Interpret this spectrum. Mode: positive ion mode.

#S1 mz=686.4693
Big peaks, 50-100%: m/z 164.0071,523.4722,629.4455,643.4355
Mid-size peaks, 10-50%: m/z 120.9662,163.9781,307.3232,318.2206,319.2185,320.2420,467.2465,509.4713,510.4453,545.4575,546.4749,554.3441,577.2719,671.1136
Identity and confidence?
A weak lead: PE 30:0, C35H70NO8P, [M+Na]+. A better scan would help confirm this. Retention time: 10.6 min.
Peak formulas, by exact mass: 164.0071: C2H8NNaO4P+; 320.2420: C16H34NO5+; 643.4355: C33H65NaO8P+ (loss of C2H5N)

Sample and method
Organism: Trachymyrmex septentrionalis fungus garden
Acquired on: maXis
Sample: method: reverse phase C18, ESI positive, maXis Q-TOF; material: fungus garden; extract: dichloromethane-methanol 2:1; latitude and longitude as deposited: 34.58 N, 78.45 W
Dataset: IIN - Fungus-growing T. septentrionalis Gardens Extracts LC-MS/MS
